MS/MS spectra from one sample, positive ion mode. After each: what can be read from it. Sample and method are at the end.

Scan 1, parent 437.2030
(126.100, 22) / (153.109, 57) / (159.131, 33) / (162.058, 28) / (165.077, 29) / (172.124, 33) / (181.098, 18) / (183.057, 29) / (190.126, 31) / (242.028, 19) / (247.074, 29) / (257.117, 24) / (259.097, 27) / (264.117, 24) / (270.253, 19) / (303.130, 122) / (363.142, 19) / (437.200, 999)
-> Unassigned. Observed at 219 s.

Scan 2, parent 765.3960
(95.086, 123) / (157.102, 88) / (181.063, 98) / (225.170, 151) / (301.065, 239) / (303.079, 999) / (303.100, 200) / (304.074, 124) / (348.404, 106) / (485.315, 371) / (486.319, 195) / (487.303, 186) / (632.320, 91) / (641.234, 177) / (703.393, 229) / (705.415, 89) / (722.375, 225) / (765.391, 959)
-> Small ions: 157.102 C12H13+, 95.086 C7H11+. Observed at 223 s.

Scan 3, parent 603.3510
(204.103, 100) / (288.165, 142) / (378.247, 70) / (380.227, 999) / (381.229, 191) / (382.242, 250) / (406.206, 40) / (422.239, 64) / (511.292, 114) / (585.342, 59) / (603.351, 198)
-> Tentative formulas, best first: C33H51N2O6S+ (score 0.10, explains 97%). Observed at 182 s.

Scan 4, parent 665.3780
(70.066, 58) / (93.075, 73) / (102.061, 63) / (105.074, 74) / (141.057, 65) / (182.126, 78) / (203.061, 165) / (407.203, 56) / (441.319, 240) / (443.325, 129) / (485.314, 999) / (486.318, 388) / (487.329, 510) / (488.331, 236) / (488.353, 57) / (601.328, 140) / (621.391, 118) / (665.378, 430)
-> Neutral losses: C6H12O6 to 485.314. Small ions: 70.066 C4H8N+. Observed at 218 s.

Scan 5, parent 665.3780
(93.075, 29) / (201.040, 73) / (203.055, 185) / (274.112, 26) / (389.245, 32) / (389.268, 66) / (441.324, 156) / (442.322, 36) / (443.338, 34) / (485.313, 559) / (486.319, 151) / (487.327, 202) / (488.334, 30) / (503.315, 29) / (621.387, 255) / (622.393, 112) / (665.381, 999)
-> Neutral losses: CO2 to 621.387, C6H12O6 to 485.313. Observed at 182 s.

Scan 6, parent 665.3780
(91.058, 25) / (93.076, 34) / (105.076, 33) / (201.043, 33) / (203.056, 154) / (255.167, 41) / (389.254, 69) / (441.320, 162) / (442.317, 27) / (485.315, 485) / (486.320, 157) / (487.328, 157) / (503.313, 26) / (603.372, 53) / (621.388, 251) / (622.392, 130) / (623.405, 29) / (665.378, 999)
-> Neutral losses: CO2 to 621.388, C6H12O6 to 485.315. Observed at 184 s.

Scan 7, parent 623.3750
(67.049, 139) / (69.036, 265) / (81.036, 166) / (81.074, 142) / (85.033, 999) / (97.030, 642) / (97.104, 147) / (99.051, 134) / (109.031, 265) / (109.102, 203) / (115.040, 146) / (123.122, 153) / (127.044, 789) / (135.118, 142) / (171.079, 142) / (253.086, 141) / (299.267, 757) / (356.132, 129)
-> Neutral losses: C12H20O10 to 299.267. Small ions: 135.118 C10H15+, 115.040 C5H7O3+, 109.102 C8H13+. Observed at 177 s.

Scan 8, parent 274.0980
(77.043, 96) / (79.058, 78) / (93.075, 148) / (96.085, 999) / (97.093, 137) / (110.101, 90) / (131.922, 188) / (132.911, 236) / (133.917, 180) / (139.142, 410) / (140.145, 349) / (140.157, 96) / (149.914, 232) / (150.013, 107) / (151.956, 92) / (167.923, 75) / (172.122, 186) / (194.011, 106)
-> No confident match or formula. Observed at 260 s.

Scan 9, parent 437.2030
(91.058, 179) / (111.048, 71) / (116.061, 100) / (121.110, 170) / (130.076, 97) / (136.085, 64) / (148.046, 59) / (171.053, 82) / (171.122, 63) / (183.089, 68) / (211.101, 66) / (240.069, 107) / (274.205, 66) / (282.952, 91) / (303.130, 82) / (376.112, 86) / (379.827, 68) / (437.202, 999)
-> No annotation. Observed at 210 s.

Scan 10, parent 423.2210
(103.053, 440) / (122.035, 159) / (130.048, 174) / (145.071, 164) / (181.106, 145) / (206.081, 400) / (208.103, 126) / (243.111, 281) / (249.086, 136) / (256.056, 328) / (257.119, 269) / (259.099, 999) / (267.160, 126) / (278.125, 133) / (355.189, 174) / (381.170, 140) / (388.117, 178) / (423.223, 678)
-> Small ions: 122.035 C5H4N3O+. Observed at 169 s.

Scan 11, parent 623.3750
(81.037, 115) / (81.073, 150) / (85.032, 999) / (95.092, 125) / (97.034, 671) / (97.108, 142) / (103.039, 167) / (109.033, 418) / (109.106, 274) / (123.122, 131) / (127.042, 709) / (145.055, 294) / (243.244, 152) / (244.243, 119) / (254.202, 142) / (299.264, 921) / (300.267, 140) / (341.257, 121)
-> No confident match or formula. Observed at 177 s.

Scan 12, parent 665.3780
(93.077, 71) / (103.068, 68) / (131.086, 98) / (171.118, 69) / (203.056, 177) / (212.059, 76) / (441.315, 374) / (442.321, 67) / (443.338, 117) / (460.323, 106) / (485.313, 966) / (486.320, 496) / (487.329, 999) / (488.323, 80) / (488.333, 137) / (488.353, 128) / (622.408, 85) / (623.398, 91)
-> Neutral losses: C6H12O6 to 485.313. Small ions: 171.118 C13H15+, 131.086 C10H11+. Observed at 219 s.

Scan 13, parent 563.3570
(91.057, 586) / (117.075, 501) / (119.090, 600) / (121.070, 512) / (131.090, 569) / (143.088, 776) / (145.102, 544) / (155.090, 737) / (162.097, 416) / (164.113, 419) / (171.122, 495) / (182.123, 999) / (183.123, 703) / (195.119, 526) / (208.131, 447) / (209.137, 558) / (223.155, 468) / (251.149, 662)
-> Small ions: 145.102 C11H13+. Observed at 188 s.

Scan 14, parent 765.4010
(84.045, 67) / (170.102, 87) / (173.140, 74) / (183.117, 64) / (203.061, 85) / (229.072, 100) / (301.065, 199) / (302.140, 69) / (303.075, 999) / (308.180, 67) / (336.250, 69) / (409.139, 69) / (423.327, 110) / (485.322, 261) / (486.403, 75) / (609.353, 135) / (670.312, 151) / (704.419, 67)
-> Small ions: 173.140 C7H17N4O+, 84.045 C4H6NO+. Observed at 234 s.

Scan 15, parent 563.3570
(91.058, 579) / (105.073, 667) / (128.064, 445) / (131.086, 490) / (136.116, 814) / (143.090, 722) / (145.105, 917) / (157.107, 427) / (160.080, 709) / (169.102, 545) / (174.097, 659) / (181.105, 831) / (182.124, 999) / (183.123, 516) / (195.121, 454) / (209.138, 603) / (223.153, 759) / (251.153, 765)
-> Small ions: 169.102 C13H13+, 131.086 C10H11+. Observed at 187 s.

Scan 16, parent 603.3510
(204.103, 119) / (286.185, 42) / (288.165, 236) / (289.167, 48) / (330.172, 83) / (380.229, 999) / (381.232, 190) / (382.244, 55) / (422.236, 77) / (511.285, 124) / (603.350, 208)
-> Tentative formulas, best first: C33H51N2O6S+ (score 0.10, explains 97%). Observed at 174 s.

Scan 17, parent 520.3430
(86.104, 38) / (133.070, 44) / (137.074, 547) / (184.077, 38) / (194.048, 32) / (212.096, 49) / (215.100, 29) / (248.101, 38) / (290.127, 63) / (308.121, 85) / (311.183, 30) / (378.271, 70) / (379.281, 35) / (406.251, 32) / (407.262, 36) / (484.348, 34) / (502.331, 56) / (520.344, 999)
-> A weak lead: LPC 18:2, C26H50NO7P, [M+H]+. A better scan would help confirm this. (p = 0.52). Observed at 264 s.
Fragment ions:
- m/z 520.344 precursor
- m/z 502.331 C26H49NO6P+ loss of H2O
- m/z 184.077 C12H10NO+

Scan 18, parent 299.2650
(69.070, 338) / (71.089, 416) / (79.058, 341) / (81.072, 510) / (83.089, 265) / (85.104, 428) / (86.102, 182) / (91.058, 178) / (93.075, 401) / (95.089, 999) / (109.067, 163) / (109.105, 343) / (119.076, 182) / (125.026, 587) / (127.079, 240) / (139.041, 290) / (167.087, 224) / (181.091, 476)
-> Small ions: 69.070 C5H9+. Observed at 174 s.

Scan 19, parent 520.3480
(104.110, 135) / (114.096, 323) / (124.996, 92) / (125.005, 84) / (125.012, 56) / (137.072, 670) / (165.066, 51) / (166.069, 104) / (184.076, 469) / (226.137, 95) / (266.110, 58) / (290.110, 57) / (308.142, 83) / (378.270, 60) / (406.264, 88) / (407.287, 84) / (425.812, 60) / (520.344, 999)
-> Small ions: 137.072 C7H9N2O+. Observed at 252 s.

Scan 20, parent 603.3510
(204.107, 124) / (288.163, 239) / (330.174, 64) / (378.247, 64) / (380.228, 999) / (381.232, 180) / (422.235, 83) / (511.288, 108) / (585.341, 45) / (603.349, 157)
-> Tentative formulas, best first: C33H51N2O6S+ (score 0.08, explains 94%). Observed at 188 s.

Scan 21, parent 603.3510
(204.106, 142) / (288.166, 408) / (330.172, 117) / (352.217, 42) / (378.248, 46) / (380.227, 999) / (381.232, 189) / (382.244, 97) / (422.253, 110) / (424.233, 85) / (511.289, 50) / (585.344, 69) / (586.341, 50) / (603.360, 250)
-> Tentative formulas, best first: C33H51N2O6S+ (score 0.10, explains 83%). Observed at 191 s.

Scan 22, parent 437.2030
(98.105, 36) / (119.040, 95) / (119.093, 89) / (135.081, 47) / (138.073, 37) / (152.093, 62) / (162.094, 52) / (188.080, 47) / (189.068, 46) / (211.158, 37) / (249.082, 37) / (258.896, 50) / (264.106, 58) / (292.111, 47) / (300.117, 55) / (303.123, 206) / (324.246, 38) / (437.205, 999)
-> Unassigned. Observed at 223 s.

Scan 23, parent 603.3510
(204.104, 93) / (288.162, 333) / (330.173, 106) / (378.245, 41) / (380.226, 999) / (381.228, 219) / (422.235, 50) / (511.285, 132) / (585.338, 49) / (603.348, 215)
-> Tentative formulas, best first: C33H51N2O6S+ (score 0.11, explains 98%). Observed at 170 s.

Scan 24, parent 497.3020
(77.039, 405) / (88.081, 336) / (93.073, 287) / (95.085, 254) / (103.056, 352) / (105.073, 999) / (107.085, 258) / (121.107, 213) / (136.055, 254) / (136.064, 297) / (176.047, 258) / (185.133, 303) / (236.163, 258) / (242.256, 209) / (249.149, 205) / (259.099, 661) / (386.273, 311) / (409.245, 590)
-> Small ions: 77.039 C6H5+. Observed at 241 s.

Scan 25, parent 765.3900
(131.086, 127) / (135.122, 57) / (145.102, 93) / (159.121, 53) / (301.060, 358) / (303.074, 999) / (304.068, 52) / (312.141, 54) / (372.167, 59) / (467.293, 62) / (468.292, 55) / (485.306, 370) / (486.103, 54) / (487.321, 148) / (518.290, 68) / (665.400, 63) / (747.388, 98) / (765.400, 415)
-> Small ions: 145.102 C11H13+, 131.086 C10H11+. Observed at 245 s.

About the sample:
Organism: Bacillus velezensis and Gaeumannomyces graminis
MS platform: Xevo G2 Q-Tof
Preparation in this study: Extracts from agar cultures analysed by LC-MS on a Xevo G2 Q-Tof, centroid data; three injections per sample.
Study design: Bacillus velezensis was grown alone and in co-culture with the pathogens Burkholderia glumae, Gaeumannomyces graminis and Rhizoctonia solani on LB or PDA. Extracts from monocultures, co-culture zones and interaction zones were compared with medium blanks to study metabolites produced during antagonism.
Treatment: co-culture with G. graminis
Setting: interaction zone
Project: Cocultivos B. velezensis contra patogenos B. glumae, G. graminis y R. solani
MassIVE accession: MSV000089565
